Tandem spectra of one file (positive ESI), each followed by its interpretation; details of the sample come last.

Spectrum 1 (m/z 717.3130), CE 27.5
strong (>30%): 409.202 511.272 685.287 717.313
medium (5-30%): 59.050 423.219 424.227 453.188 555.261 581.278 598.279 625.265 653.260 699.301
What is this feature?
Best ion formula, uncertain: C38H45N4O10+.
Structure candidates for C38H44N4O10 [M+H]+, most likely first: 0.11 COC(=O)CCc1c(CC(=O)OC)c2cc3nc(cc4nc(cc5[nH]c(cc1[nH]2)c(CCC(=O)OC)c5CC(=O)OC)C(C)(O)C4(C)O)C(C)=C3C; 0.07 COC(=O)CCc1c(CC(=O)OC)c2cc3nc(cc4[nH]c(cc5nc(cc1[nH]2)C(O)(CCC(=O)OC)C5(O)CC(=O)OC)c(C)c4C)C(C)=C3C; 0.82 not listed
Assigned peaks: 717.313 C38H45N4O10+ precursor; 685.287 C37H41N4O9+; 625.265 C32H39N3O10+•; 453.188 C21H29N2O9+; 424.227 C29H30NO2+; 59.050 C3H7O+

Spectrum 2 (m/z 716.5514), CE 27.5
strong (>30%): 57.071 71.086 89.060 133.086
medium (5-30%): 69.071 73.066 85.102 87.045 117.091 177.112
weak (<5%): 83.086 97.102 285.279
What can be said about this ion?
[M+NH4]+ of C36H74O12; a weak lead is CCCCCCCCCCCCCCOCCOCCOCCOCCOCCOCCOCCOCCOCCOCCOCCO or something close to it.
Structure candidates for C36H74O12 [M+NH4]+, most likely first: 0.56 CCCCCCCCCCCCCCOCCOCCOCCOCCOCCOCCOCCOCCOCCOCCOCCO; 0.44 not listed
Assigned peaks: 285.279 C18H37O2+; 177.112 C8H17O4+; 133.086 C6H13O3+; 117.091 C6H13O2+; 97.102 C7H13+; 89.060 C4H9O2+; 87.045 C4H7O2+; 85.102 C6H13+; 83.086 C6H11+; 73.066 C4H9O+; 71.086 C5H11+; 69.071 C5H9+; 57.071 C4H9+

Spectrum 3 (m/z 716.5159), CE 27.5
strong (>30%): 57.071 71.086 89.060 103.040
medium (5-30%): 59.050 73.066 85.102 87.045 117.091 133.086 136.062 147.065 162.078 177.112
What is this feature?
[M+NH4]+ of C35H70O13; a weak lead is CCCCCCCCCCCCCOCCOCCOCCOCCOCCOCCOCCOCCOCCOCCOCC(=O)O or something close to it. Class: Carboxylic acids and derivatives.
Structure candidates for C35H70O13 [M+NH4]+, most likely first: 0.56 CCCCCCCCCCCCCOCCOCCOCCOCCOCCOCCOCCOCCOCCOCCOCC(=O)O; 0.44 not listed
Assigned peaks: 177.112 C8H17O4+; 162.078 C6H12NO4+; 147.065 C6H11O4+; 133.086 C6H13O3+; 117.091 C6H13O2+; 103.040 C4H7O3+; 89.060 C4H9O2+; 87.045 C4H7O2+; 85.102 C6H13+; 73.066 C4H9O+; 71.086 C5H11+; 59.050 C3H7O+; 57.071 C4H9+

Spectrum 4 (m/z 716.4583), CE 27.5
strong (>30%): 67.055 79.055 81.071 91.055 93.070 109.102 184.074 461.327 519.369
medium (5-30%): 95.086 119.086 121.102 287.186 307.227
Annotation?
Small ions: 121.102 C9H13+, 119.086 C9H11+, 109.102 C8H13+, 95.086 C7H11+, 93.070 C7H9+, 91.055 C7H7+, 81.071 C6H9+, 79.055 C6H7+.

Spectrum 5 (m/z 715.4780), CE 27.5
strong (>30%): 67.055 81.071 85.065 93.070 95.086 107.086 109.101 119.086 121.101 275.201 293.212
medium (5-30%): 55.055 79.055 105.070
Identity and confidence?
Best ion formula, uncertain: C42H67O9+.
Assigned peaks: 293.212 C18H29O3+; 275.201 C18H27O2+; 121.101 C9H13+; 119.086 C9H11+; 109.101 C8H13+; 107.086 C8H11+; 105.070 C8H9+; 95.086 C7H11+; 93.070 C7H9+; 85.065 C5H9O+; 81.071 C6H9+; 79.055 C6H7+; 67.055 C5H7+; 55.055 C4H7+

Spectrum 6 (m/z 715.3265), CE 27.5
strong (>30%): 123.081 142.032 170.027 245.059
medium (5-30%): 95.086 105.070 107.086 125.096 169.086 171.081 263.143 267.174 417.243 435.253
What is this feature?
Small ions: 125.096 C8H13O+, 123.081 C8H11O+, 107.086 C8H11+, 105.070 C8H9+, 95.086 C7H11+.

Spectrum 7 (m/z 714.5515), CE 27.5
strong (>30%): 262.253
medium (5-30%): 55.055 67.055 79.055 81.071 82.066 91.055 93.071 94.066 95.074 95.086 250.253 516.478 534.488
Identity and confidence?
Tentatively the lipid HexCer 34:2;O3 (C40H75NO9, [M+H]+).
Assigned peaks: 534.488 C34H64NO3+; 516.478 C34H62NO2+; 262.253 C18H32N+; 250.253 C17H32N+; 95.086 C7H11+; 94.066 C6H8N+; 93.071 C7H9+; 91.055 C7H7+; 82.066 C5H8N+; 81.071 C6H9+; 79.055 C6H7+; 67.055 C5H7+; 55.055 C4H7+

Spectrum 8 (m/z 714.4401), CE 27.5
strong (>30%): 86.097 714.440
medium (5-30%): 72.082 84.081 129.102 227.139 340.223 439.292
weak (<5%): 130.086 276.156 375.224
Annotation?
Small ions: 129.102 C6H13N2O+, 86.097 C5H12N+, 84.081 C5H10N+.

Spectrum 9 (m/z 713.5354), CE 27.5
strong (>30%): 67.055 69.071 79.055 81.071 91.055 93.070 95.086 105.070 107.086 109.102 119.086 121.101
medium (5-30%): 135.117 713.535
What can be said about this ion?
Small ions: 135.117 C10H15+, 121.101 C9H13+, 119.086 C9H11+, 109.102 C8H13+, 107.086 C8H11+, 105.070 C8H9+, 95.086 C7H11+, 93.070 C7H9+, 91.055 C7H7+, 81.071 C6H9+, 79.055 C6H7+.

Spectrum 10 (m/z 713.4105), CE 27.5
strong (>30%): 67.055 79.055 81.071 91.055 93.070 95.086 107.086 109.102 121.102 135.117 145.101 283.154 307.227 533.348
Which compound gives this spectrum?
Best ion formula, uncertain: C37H61O13+.
Assigned peaks: 533.348 C31H49O7+; 307.227 C19H31O3+; 145.101 C11H13+; 135.117 C10H15+; 121.102 C9H13+; 109.102 C8H13+; 107.086 C8H11+; 95.086 C7H11+; 93.070 C7H9+; 91.055 C7H7+; 81.071 C6H9+; 79.055 C6H7+; 67.055 C5H7+

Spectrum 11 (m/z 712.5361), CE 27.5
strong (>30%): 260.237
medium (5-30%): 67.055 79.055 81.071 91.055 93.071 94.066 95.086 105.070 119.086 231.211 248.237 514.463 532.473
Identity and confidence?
Tentatively the lipid HexCer 34:3;O3 (C40H73NO9, [M+H]+).
Assigned peaks: 532.473 C34H62NO3+; 514.463 C34H60NO2+; 260.237 C18H30N+; 248.237 C17H30N+; 231.211 C17H27+; 119.086 C9H11+; 105.070 C8H9+; 95.086 C7H11+; 94.066 C6H8N+; 93.071 C7H9+; 91.055 C7H7+; 81.071 C6H9+; 79.055 C6H7+; 67.055 C5H7+

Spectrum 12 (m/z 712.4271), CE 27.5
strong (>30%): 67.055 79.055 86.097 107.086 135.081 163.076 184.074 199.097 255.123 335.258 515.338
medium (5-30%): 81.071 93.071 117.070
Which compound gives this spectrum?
Tentative formulas, best first: C37H62NO12+ (score 0.63, explains 91%). Under C37H62NO12+: main product ions: 515.338 C31H47O6+, 335.258 C21H35O3+, 255.123 C13H19O5+, 199.097 C10H15O4+, 163.076 C10H11O2+, 135.081 C9H11O+, 117.070 C9H9+, 107.086 C8H11+, 93.071 C7H9+, 81.071 C6H9+, 79.055 C6H7+, 67.055 C5H7+.

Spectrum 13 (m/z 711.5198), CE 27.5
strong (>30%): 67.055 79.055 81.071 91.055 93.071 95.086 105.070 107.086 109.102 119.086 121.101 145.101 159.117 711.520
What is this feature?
Tentative formulas, best first: C44H71O7+ (score 0.88, explains 86%). Top candidate: [M+H]+ of C44H70O7. Under C44H71O7+: fragments: 159.117 C12H15+, 145.101 C11H13+, 121.101 C9H13+, 119.086 C9H11+, 109.102 C8H13+, 107.086 C8H11+, 105.070 C8H9+, 95.086 C7H11+, 93.071 C7H9+, 91.055 C7H7+, 81.071 C6H9+, 79.055 C6H7+, 67.055 C5H7+.

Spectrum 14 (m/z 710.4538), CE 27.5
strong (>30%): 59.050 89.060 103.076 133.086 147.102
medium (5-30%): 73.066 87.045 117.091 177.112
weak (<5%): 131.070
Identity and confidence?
Tentatively COCCOCCOCCOCCOCCOCCOCCOCCOCCOCCOCCOCCOCCOCCOCCO (C31H64O16, [M+NH4]+).
Structure candidates for C31H64O16 [M+NH4]+, most likely first: 0.53 COCCOCCOCCOCCOCCOCCOCCOCCOCCOCCOCCOCCOCCOCCOCCO; 0.47 not listed
Assigned peaks: 177.112 C8H17O4+; 147.102 C7H15O3+; 133.086 C6H13O3+; 131.070 C6H11O3+; 117.091 C6H13O2+; 103.076 C5H11O2+; 89.060 C4H9O2+; 87.045 C4H7O2+; 73.066 C4H9O+; 59.050 C3H7O+

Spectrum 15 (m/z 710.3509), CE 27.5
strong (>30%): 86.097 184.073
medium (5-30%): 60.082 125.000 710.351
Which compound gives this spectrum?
Small ions: 86.097 C5H12N+. Tentative formulas, best first: C37H53NNaO11+ (score 0.38, explains 81%).

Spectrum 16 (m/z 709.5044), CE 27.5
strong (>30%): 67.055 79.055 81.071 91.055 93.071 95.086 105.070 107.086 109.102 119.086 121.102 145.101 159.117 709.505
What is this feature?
Tentative formulas, best first: C44H69O7+ (score 0.77, explains 81%). Top candidate: [M+H]+ of C44H68O7. Under C44H69O7+: fragment formulas: 159.117 C12H15+, 145.101 C11H13+, 121.102 C9H13+, 119.086 C9H11+, 109.102 C8H13+, 107.086 C8H11+, 105.070 C8H9+, 95.086 C7H11+, 93.071 C7H9+, 91.055 C7H7+, 81.071 C6H9+, 79.055 C6H7+, 67.055 C5H7+.

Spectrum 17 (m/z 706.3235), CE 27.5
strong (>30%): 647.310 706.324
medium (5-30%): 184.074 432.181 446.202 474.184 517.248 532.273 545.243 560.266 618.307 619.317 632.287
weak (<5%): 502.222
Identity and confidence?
Mass differences fit C6H10O4 to 560.266. Tentative formulas, best first: C39H48NO11+ (score 0.36, explains 92%).

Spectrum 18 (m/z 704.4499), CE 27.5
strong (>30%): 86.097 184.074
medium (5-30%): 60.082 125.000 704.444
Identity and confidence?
Tentatively the lipid PC 28:3;O2 (C36H66NO10P, [M+H]+).
Assigned peaks: 704.444 C36H67NO10P+ precursor; 184.074 C5H15NO4P+; 125.000 C2H6O4P+; 86.097 C5H12N+; 60.082 C3H10N+

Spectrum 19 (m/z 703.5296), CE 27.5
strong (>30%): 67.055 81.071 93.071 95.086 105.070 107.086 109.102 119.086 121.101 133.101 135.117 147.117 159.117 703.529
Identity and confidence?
Tentative formulas, best first: C46H71O5+ (score 0.56, explains 95%); C39H76O8P+ (score 0.13, explains 95%). Top candidate: [M+H]+ of C46H70O5. Under C46H71O5+: fragments: 159.117 C12H15+, 147.117 C11H15+, 135.117 C10H15+, 133.101 C10H13+, 121.101 C9H13+, 119.086 C9H11+, 109.102 C8H13+, 107.086 C8H11+, 105.070 C8H9+, 95.086 C7H11+, 93.071 C7H9+, 81.071 C6H9+, 67.055 C5H7+.

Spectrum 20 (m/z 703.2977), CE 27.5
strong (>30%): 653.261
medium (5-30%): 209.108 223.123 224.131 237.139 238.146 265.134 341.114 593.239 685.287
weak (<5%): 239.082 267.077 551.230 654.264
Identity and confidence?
Likely formula C37H42N4O10 ([M+H]+, ion C37H43N4O10+).
Structure candidates for C37H42N4O10 [M+H]+, most likely first: 0.16 CCC1c2cc3[nH]c(c(C(=O)C(=O)OC)c4nc(cc5[nH]c(cc(n2)C1C)c(C(C)=O)c5C)C(C)(O)C4(O)CCC(=O)OC)c(C(=O)OC)c3C; 0.10 CCC1(O)c2cc3[nH]c(c(C(=O)C(=O)OC)c4nc(cc5[nH]c(cc(n2)C1(C)O)c(C(C)=O)c5C)C(C)C4CCC(=O)OC)c(C(=O)OC)c3C; 0.74 not listed
Assigned peaks: 685.287 C37H41N4O9+; 653.261 C36H37N4O8+; 593.239 C33H37O10+; 341.114 C18H17N2O5+; 267.077 C15H11N2O3+; 265.134 C17H17N2O+; 239.082 C14H11N2O2+; 237.139 C16H17N2+; 223.123 C15H15N2+; 209.108 C14H13N2+

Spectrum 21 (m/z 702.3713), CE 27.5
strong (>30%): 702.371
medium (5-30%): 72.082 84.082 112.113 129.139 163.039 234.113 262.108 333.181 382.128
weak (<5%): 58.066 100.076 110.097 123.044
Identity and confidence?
Best ion formula, uncertain: C35H52N5O10+.
Assigned peaks: 702.371 C35H52N5O10+ precursor; 333.181 C18H25N2O4+; 262.108 C14H16NO4+; 234.113 C13H16NO3+; 163.039 C9H7O3+; 129.139 C7H17N2+; 123.044 C7H7O2+; 112.113 C7H14N+; 110.097 C7H12N+; 100.076 C5H10NO+; 84.082 C5H10N+; 72.082 C4H10N+; 58.066 C3H8N+

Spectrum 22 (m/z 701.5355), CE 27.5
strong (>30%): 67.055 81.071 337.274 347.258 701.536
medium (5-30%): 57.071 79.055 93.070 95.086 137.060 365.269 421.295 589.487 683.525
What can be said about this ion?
Best ion formula, uncertain: C43H73O7+.
Assigned peaks: 701.536 C43H73O7+ precursor; 683.525 C43H71O6+; 421.295 C25H41O5+; 365.269 C22H37O4+; 347.258 C22H35O3+; 337.274 C21H37O3+; 137.060 C8H9O2+; 95.086 C7H11+; 93.070 C7H9+; 81.071 C6H9+; 79.055 C6H7+; 67.055 C5H7+; 57.071 C4H9+

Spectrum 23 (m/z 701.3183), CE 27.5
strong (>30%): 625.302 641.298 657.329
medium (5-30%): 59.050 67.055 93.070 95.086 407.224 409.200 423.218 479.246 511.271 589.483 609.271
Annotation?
Mass differences fit CO2 to 657.329, C2H4O2 to 641.298. Small ions: 95.086 C7H11+, 93.070 C7H9+. Tentative formulas, best first: C37H49O13+ (score 0.33, explains 74%).

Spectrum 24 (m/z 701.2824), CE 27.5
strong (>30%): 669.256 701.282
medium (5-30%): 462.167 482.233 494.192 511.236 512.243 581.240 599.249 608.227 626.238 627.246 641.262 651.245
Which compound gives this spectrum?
Likely formula C37H40N4O10 ([M+H]+, ion C37H41N4O10+).
Assigned peaks: 701.282 C37H41N4O10+ precursor; 669.256 C36H37N4O9+; 651.245 C36H35N4O8+; 641.262 C35H37N4O8+; 627.246 C34H35N4O8+; 626.238 C34H34N4O8+•; 608.227 C31H34N3O10+; 599.249 C30H37N3O10+•; 494.192 C23H30N2O10+•; 462.167 C25H24N3O6+

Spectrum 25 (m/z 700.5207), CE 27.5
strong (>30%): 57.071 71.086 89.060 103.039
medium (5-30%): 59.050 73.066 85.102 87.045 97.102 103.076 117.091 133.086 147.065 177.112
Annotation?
[M+NH4]+ of C35H70O12; a weak lead is CCCCCCCCCCCCCCCOCCOCCOCCOCCOCCOCCOCCOCCOCCOCC(=O)O or something close to it. Class: Carboxylic acids and derivatives.
Structure candidates for C35H70O12 [M+NH4]+, most likely first: 0.63 CCCCCCCCCCCCCCCOCCOCCOCCOCCOCCOCCOCCOCCOCCOCC(=O)O; 0.37 not listed
Assigned peaks: 177.112 C8H17O4+; 147.065 C6H11O4+; 133.086 C6H13O3+; 117.091 C6H13O2+; 103.076 C5H11O2+; 103.039 C4H7O3+; 97.102 C7H13+; 89.060 C4H9O2+; 87.045 C4H7O2+; 85.102 C6H13+; 73.066 C4H9O+; 71.086 C5H11+; 59.050 C3H7O+; 57.071 C4H9+

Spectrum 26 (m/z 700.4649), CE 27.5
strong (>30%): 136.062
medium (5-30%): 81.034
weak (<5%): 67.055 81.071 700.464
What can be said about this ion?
Small ions: 136.062 C5H6N5+, 81.034 C5H5O+.

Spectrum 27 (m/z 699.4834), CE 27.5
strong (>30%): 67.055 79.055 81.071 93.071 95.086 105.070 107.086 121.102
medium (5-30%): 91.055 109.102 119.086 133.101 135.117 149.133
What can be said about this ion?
Tentative formulas, best first: C42H67O8+ (score 0.68, explains 87%). Top candidate: [M+H]+ of C42H66O8. Under C42H67O8+: fragment formulas: 149.133 C11H17+, 135.117 C10H15+, 133.101 C10H13+, 121.102 C9H13+, 119.086 C9H11+, 109.102 C8H13+, 107.086 C8H11+, 105.070 C8H9+, 95.086 C7H11+, 93.071 C7H9+, 91.055 C7H7+, 81.071 C6H9+, 79.055 C6H7+, 67.055 C5H7+.

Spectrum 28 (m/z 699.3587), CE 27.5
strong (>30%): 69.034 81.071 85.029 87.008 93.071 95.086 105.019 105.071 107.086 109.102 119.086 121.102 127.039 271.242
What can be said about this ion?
Best ion formula, uncertain: C35H55O14+.
Assigned peaks: 271.242 C20H31+; 127.039 C6H7O3+; 121.102 C9H13+; 119.086 C9H11+; 109.102 C8H13+; 107.086 C8H11+; 105.071 C8H9+; 105.019 C3H5O4+; 95.086 C7H11+; 93.071 C7H9+; 87.008 C3H3O3+; 85.029 C4H5O2+; 81.071 C6H9+; 69.034 C4H5O+

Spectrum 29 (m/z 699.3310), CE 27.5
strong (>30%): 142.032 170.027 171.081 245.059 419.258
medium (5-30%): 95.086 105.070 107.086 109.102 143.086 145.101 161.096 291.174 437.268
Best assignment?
Small ions: 145.101 C11H13+, 143.086 C11H11+, 109.102 C8H13+, 107.086 C8H11+, 105.070 C8H9+, 95.086 C7H11+.

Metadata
Organism listed for the study: Lycium chinense
MS platform: Q Exactive
Title: Reference metabolome of Lycium chinense, several tissues, redundant spectra removed
